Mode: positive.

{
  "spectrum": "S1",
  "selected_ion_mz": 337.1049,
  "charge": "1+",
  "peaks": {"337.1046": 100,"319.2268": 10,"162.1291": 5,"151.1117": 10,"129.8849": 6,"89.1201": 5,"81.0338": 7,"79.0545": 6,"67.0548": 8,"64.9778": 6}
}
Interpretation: Best ion formula, uncertain: C18H18NaO5+. A better scan would help confirm this. Eluted at 321 s.

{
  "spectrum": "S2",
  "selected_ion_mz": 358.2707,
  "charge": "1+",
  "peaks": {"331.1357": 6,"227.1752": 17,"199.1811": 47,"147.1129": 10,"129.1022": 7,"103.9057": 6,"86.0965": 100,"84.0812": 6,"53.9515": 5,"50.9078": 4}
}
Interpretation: C18H36N3O4+; most likely C18H35N3O4 as [M+H]+. No structure assigned. Estimated probability 0.96. Eluted at 186 s.
Peaks:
  m/z 84.0812 C5H10N+
  m/z 86.0965 C5H12N+
  m/z 129.1022 C6H13N2O+
  m/z 147.1129 C6H15N2O2+
  m/z 199.1811 C11H23N2O+ (loss of C7H13NO3)
  m/z 227.1752 C12H23N2O2+ (loss of C6H13NO2)
Possible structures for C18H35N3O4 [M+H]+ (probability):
  Leu-leu-leu, CC(C)CC(N)C(=O)NC(CC(C)C)C(=O)NC(CC(C)C)C(=O)O: 0.15
  Ile-Ile-Ile, CCC(C)C(N)C(=O)NC(C(=O)NC(C(=O)O)C(C)CC)C(C)CC: 0.04
  none of these: 0.81

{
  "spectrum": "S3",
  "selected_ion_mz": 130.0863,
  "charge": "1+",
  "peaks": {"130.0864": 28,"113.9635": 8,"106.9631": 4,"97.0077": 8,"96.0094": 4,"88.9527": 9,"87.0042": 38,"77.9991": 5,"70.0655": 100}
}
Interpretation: C6H12NO2+; most likely C6H11NO2 as [M+H]+. No structure assigned. A better scan would help confirm this. Estimated probability 0.92. Eluted at 300 s.
Peaks:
  m/z 70.0655 C4H8N+ (loss of C2H4O2)
  m/z 130.0864 precursor
Possible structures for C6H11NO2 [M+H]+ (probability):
  Pipecolic acid, O=C(O)C1CCCCN1: 0.44
  N-Methyl-L-proline, CN1CCCC1C(=O)O: 0.04
  none of these: 0.52

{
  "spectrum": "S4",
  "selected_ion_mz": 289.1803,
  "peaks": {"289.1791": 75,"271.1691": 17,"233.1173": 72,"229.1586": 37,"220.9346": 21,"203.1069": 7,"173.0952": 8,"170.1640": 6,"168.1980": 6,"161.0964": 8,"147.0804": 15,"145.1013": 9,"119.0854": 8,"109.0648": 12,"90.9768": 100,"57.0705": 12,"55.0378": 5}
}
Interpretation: Best ion formula, uncertain: C18H25O3+. Estimated probability 0.66. Eluted at 218 s.
Peaks:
  m/z 57.0705 C4H9+
  m/z 109.0648 C7H9O+ (loss of C11H16O2)
  m/z 119.0854 C9H11+ (loss of C9H14O3)
  m/z 145.1013 C11H13+ (loss of C7H12O3)
  m/z 147.0804 C10H11O+ (loss of C8H14O2)
  m/z 161.0964 C11H13O+ (loss of C7H12O2)
  m/z 203.1069 C13H15O2+ (loss of C5H10O)
  m/z 229.1586 C16H21O+ (loss of C2H4O2)
  m/z 233.1173 C14H17O3+ (loss of C4H8)
  m/z 271.1691 C18H23O2+ (loss of H2O)
  m/z 289.1791 precursor

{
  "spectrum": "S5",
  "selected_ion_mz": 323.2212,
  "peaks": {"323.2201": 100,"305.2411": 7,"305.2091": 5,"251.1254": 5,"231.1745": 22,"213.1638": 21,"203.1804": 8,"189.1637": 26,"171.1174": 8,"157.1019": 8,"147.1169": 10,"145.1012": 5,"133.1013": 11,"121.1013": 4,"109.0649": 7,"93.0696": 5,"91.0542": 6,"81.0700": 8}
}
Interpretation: Best ion formula, uncertain: C19H31O4+. A better scan would help confirm this. Estimated probability 0.82. Eluted at 321 s.
Peaks:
  m/z 81.0700 C6H9+
  m/z 91.0542 C7H7+
  m/z 93.0696 C7H9+
  m/z 109.0649 C7H9O+
  m/z 121.1013 C9H13+
  m/z 133.1013 C10H13+ (loss of C9H18O4)
  m/z 145.1012 C11H13+ (loss of C8H18O4)
  m/z 147.1169 C11H15+ (loss of C8H16O4)
  m/z 157.1019 C12H13+ (loss of C7H18O4)
  m/z 171.1174 C13H15+ (loss of C6H16O4)
  m/z 189.1637 C14H21+ (loss of C5H10O4)
  m/z 203.1804 C15H23+ (loss of C4H8O4)
  m/z 213.1638 C16H21+ (loss of C3H10O4)
  m/z 231.1745 C16H23O+ (loss of C3H8O3)
  m/z 323.2201 precursor

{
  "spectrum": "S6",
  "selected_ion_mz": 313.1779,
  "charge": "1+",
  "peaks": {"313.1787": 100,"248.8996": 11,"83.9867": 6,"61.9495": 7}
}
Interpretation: Composition C18H26NaO3+; not identified further. This ion alone may not settle the call. Eluted at 315 s.

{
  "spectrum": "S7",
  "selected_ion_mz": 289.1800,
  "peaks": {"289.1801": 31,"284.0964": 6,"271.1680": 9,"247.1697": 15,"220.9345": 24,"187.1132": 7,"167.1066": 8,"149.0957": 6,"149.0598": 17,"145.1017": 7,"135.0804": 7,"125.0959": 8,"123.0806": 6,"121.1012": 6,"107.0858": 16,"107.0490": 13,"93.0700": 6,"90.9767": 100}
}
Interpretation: C18H25O3+; most likely C18H24O3 as [M+H]+. No structure assigned. Much of the strong signal is not assigned to this ion. Eluted at 289 s.

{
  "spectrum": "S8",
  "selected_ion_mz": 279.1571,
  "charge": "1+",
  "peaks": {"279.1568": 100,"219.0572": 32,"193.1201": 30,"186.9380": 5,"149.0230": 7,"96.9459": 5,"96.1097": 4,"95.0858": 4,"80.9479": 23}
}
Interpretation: Best ion formula, uncertain: C14H24NaO4+. A better scan would help confirm this. Eluted at 290 s.

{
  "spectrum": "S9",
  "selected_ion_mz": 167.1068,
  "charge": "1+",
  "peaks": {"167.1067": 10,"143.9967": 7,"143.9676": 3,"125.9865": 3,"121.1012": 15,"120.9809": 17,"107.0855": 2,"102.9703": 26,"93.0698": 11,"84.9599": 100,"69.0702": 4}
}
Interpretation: Best ion formula, uncertain: C10H15O2+. Much of the strong signal is not assigned to this ion. Eluted at 323 s.

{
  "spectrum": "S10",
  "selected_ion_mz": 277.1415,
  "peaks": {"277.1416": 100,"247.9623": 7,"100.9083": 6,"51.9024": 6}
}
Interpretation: Best ion formula, uncertain: C14H22NaO4+. A better scan would help confirm this. Eluted at 288 s.

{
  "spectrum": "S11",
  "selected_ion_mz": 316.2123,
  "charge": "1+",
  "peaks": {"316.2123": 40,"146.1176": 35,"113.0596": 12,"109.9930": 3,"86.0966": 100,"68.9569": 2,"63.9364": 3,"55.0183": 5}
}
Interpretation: C16H30NO5+; most likely C16H29NO5 as [M+H]+. No structure assigned. A better scan would help confirm this. Estimated probability 0.83. Eluted at 188 s.
Peaks:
  m/z 55.0183 C3H3O+
  m/z 86.0966 C5H12N+
  m/z 113.0596 C6H9O2+
  m/z 146.1176 C7H16NO2+ (loss of C9H14O3)
  m/z 316.2123 precursor
Possible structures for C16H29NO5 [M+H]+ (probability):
  CC(C)CC(NC(=O)CCCCCCCCC(=O)O)C(=O)O (in silico): 0.08
  CCC(C)C(NC(=O)CCCCCCCCC(=O)O)C(=O)O (in silico): 0.04
  none of these: 0.88

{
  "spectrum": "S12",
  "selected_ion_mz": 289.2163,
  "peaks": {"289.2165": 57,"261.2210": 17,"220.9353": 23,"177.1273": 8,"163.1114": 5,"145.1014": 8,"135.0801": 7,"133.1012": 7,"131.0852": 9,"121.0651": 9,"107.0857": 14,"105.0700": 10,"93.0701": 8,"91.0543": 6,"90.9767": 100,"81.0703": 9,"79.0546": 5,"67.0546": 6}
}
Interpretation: Composition C19H29O2+; not identified further. A better scan would help confirm this. Much of the strong signal is not assigned to this ion. Eluted at 304 s.

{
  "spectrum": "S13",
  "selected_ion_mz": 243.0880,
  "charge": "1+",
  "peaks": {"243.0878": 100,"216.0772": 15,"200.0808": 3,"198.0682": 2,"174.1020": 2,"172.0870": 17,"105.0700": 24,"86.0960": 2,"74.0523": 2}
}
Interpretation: Tentatively lumichrome, Cc1cc2nc3[nH]c(=O)[nH]c(=O)c3nc2cc1C (C12H10N4O2, [M+H]+). Likely class: Pteridines and derivatives. Estimated probability 0.58. Eluted at 196 s.
Peaks:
  m/z 105.0700 C8H9+ (loss of C4H2N4O2)
  m/z 172.0870 C10H10N3+ (loss of C2HNO2)
  m/z 216.0772 C11H10N3O2+ (loss of HCN)
  m/z 243.0878 precursor
Possible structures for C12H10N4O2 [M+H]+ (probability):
  lumichrome, Cc1cc2nc3[nH]c(=O)[nH]c(=O)c3nc2cc1C: 0.58
  8,9-dimethyl-1H-pyrimido[5,4-c]cinnoline-2,4-dione, Cc1cc2nnc3c(=O)[nH]c(=O)[nH]c3c2cc1C: 0.09
  6,9-dimethyl-1H-benzo[g]pteridine-2,4-dione, Cc1ccc(C)c2nc3c(=O)[nH]c(=O)[nH]c3nc12: 0.05
  none of these: 0.28

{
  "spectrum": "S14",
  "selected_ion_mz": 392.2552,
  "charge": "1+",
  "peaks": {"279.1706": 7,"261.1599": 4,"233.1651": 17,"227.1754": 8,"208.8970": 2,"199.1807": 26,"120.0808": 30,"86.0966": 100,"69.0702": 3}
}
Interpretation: [M+H]+ of C21H33N3O4; a weak lead is Leu-Leu-Phe, CC(C)CC(N)C(=O)NC(CC(C)C)C(=O)NC(Cc1ccccc1)C(=O)O or something close to it. Likely class: Polypeptides. Estimated probability 0.52. Eluted at 201 s.
Peaks:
  m/z 86.0966 C5H12N+
  m/z 120.0808 C8H10N+
  m/z 199.1807 C11H23N2O+ (loss of C10H11NO3)
  m/z 227.1754 C12H23N2O2+ (loss of C9H11NO2)
  m/z 233.1651 C14H21N2O+ (loss of C7H13NO3)
  m/z 261.1599 C15H21N2O2+ (loss of C6H13NO2)
  m/z 279.1706 C15H23N2O3+ (loss of C6H11NO)
Possible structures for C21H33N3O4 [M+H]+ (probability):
  Leu-Leu-Phe, CC(C)CC(N)C(=O)NC(CC(C)C)C(=O)NC(Cc1ccccc1)C(=O)O: 0.21
  Ile-Leu-Phe, CCC(C)C(N)C(=O)NC(CC(C)C)C(=O)NC(Cc1ccccc1)C(=O)O: 0.05
  Leu-Ile-Phe, CCC(C)C(NC(=O)C(N)CC(C)C)C(=O)NC(Cc1ccccc1)C(=O)O: 0.05
  Ile-Ile-Phe, CCC(C)C(N)C(=O)NC(C(=O)NC(Cc1ccccc1)C(=O)O)C(C)CC: 0.04
  none of these: 0.65

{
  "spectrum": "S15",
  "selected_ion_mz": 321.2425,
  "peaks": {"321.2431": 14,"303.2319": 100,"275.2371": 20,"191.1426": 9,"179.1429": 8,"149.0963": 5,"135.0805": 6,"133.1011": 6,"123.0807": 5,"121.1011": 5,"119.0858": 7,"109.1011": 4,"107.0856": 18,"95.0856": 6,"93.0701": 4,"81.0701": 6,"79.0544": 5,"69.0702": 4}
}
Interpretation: [M+H]+ of C20H32O3; a weak lead is 12,15-Epoxy-13,14-dimethyloctadeca-12,14,16-trienoic acid, CC=Cc1oc(CCCCCCCCCCC(=O)O)c(C)c1C or something close to it. Estimated probability 0.55. Eluted at 318 s.
Peaks:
  m/z 69.0702 C5H9+
  m/z 79.0544 C6H7+
  m/z 81.0701 C6H9+
  m/z 93.0701 C7H9+
  m/z 95.0856 C7H11+
  m/z 107.0856 C8H11+
  m/z 109.1011 C8H13+
  m/z 119.0858 C9H11+
  m/z 121.1011 C9H13+
  m/z 123.0807 C8H11O+ (loss of C12H22O2)
  m/z 133.1011 C10H13+ (loss of C10H20O3)
  m/z 135.0805 C9H11O+ (loss of C11H22O2)
  m/z 149.0963 C10H13O+ (loss of C10H20O2)
  m/z 179.1429 C12H19O+ (loss of C8H14O2)
  m/z 191.1426 C13H19O+ (loss of C7H14O2)
  m/z 275.2371 C19H31O+ (loss of CH2O2)
  m/z 303.2319 C20H31O2+ (loss of H2O)
  m/z 321.2431 precursor
Possible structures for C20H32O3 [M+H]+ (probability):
  12,15-Epoxy-13,14-dimethyloctadeca-12,14,16-trienoic acid, CC=Cc1oc(CCCCCCCCCCC(=O)O)c(C)c1C: 0.55
  6-Oxocativic acid, CC1=CC(=O)C2C(C)(C)CCCC2(C)C1CCC(C)CC(=O)O: 0.06
  none of these: 0.39

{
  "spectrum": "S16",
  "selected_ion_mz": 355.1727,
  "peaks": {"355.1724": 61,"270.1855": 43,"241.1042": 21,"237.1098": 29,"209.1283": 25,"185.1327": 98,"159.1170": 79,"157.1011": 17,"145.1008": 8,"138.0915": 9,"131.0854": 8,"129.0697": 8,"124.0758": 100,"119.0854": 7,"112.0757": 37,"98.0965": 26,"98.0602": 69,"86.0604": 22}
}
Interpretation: C16H28NaO7+; most likely C16H28O7 as [M+Na]+. No structure assigned. Eluted at 297 s.

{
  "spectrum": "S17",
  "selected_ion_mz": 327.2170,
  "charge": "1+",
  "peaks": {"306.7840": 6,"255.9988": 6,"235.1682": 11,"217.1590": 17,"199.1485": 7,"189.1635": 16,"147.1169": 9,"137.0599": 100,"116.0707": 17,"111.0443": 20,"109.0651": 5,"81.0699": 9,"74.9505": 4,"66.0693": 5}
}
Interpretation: Best ion formula, uncertain: C18H31O5+. Estimated probability 0.62. Eluted at 256 s.
Peaks:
  m/z 81.0699 C6H9+
  m/z 109.0651 C7H9O+
  m/z 111.0443 C6H7O2+
  m/z 137.0599 C8H9O2+ (loss of C10H22O3)
  m/z 147.1169 C11H15+ (loss of C7H16O5)
  m/z 189.1635 C14H21+ (loss of C4H10O5)
  m/z 199.1485 C15H19+ (loss of C3H12O5)
  m/z 217.1590 C15H21O+ (loss of C3H10O4)

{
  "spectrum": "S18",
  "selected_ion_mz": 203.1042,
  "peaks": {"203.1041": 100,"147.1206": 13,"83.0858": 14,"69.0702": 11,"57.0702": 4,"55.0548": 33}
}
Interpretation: Best ion formula, uncertain: C11H16NaO2+. A better scan would help confirm this. Estimated probability 0.87. Eluted at 266 s.
Peaks:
  m/z 55.0548 C4H7+ (loss of C7H9NaO2)
  m/z 57.0702 C4H9+ (loss of C7H7NaO2)
  m/z 69.0702 C5H9+ (loss of C6H7NaO2)
  m/z 83.0858 C6H11+ (loss of C5H5NaO2)
  m/z 203.1041 precursor

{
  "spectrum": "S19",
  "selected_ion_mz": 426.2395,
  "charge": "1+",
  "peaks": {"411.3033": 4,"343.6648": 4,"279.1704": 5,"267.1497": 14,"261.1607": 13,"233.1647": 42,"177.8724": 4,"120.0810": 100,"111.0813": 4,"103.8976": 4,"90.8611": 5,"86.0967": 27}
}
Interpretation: [M+H]+ of C24H31N3O4; a weak lead is Leu-Phe-Phe, CC(C)CC(N)C(=O)NC(Cc1ccccc1)C(=O)NC(Cc1ccccc1)C(=O)O or something close to it. Estimated probability 0.53. Eluted at 221 s.
Peaks:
  m/z 86.0967 C5H12N+
  m/z 111.0813 C7H11O+
  m/z 120.0810 C8H10N+
  m/z 233.1647 C14H21N2O+ (loss of C10H11NO3)
  m/z 261.1607 C15H21N2O2+ (loss of C9H11NO2)
  m/z 267.1497 C17H19N2O+ (loss of C7H13NO3)
  m/z 279.1704 C15H23N2O3+ (loss of C9H9NO)
Possible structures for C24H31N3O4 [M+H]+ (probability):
  Phe-Leu-Phe, CC(C)CC(NC(=O)C(N)Cc1ccccc1)C(=O)NC(Cc1ccccc1)C(=O)O: 0.25
  Leu-Phe-Phe, CC(C)CC(N)C(=O)NC(Cc1ccccc1)C(=O)NC(Cc1ccccc1)C(=O)O: 0.14
  Phe-Phe-Leu, CC(C)CC(NC(=O)C(Cc1ccccc1)NC(=O)C(N)Cc1ccccc1)C(=O)O: 0.04
  Phe-Ile-Phe, CCC(C)C(NC(=O)C(N)Cc1ccccc1)C(=O)NC(Cc1ccccc1)C(=O)O: 0.03
  none of these: 0.54

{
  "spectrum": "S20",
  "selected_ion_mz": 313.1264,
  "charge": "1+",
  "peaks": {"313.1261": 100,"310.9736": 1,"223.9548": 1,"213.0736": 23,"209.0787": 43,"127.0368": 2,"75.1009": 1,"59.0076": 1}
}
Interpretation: Tentatively COC(=O)CC(C)OC(=O)CC(C)OC(=O)CC(C)O (C13H22O7, [M+Na]+). Estimated probability 0.61. Eluted at 223 s.
Peaks:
  m/z 127.0368 C4H8NaO3+ (loss of C9H14O4)
  m/z 209.0787 C9H14NaO4+ (loss of C4H8O3)
  m/z 213.0736 C8H14NaO5+ (loss of C5H8O2)
  m/z 313.1261 precursor
Possible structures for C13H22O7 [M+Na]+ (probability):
  COC(=O)CC(C)OC(=O)CC(C)OC(=O)CC(C)O: 0.61
  none of these: 0.39

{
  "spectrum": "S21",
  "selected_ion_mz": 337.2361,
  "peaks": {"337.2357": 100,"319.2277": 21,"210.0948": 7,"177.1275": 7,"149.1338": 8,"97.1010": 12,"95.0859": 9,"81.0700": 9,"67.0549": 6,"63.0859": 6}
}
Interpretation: C18H34NaO4+; most likely C18H34O4 as [M+Na]+. No structure assigned. A better scan would help confirm this. Estimated probability 0.71. Eluted at 309 s.
Peaks:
  m/z 67.0549 C5H7+
  m/z 81.0700 C6H9+
  m/z 95.0859 C7H11+
  m/z 97.1010 C7H13+
  m/z 177.1275 C12H17O+ (loss of C6H17NaO3)
  m/z 337.2357 precursor

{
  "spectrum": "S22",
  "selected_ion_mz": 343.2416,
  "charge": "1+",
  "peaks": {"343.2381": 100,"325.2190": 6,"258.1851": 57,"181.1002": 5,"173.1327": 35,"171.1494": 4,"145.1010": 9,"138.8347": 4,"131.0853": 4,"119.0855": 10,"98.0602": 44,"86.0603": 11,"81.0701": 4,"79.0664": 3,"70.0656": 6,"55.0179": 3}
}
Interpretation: Formula candidates: C18H35N2O2S+, score 0.69. If right, neutral C18H34N2O2S, [M+H]+. Under C18H35N2O2S+: main product ions: 181.1002 C6H17N2O2S+, 173.1327 C13H17+, 171.1494 C9H19N2O+, 145.1010 C11H13+, 131.0853 C10H11+, 119.0855 C9H11+, 98.0602 C5H8NO+, 86.0603 C4H8NO+, 81.0701 C6H9+, 70.0656 C4H8N+, 55.0179 C3H3O+. Eluted at 291 s.

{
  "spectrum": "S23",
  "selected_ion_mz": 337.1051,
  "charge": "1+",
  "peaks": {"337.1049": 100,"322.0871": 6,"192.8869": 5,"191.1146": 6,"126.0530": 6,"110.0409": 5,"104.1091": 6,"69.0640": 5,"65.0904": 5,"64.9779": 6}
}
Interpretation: Best ion formula, uncertain: C18H18NaO5+. A better scan would help confirm this. Eluted at 254 s.

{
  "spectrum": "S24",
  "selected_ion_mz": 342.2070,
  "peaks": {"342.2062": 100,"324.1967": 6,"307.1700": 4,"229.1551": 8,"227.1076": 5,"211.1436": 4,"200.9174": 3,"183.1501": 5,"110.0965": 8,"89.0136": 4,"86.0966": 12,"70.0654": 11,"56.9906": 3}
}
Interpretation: Best ion formula, uncertain: C21H28NO3+. Estimated probability 0.66. Eluted at 175 s.
Peaks:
  m/z 70.0654 C4H8N+
  m/z 86.0966 C5H12N+
  m/z 110.0965 C7H12N+
  m/z 227.1076 C15H15O2+ (loss of C6H13NO)
  m/z 307.1700 C21H23O2+ (loss of H2O + NH3)
  m/z 324.1967 C21H26NO2+ (loss of H2O)
  m/z 342.2062 precursor

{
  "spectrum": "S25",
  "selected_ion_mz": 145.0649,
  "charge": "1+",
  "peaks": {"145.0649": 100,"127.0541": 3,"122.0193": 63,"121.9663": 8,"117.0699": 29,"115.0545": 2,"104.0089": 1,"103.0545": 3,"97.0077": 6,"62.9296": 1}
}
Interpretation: Composition C10H9O+; not identified further. A better scan would help confirm this. Eluted at 260 s.

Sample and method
Source given for the study: environmental samples
MS platform: Q Exactive
Preparation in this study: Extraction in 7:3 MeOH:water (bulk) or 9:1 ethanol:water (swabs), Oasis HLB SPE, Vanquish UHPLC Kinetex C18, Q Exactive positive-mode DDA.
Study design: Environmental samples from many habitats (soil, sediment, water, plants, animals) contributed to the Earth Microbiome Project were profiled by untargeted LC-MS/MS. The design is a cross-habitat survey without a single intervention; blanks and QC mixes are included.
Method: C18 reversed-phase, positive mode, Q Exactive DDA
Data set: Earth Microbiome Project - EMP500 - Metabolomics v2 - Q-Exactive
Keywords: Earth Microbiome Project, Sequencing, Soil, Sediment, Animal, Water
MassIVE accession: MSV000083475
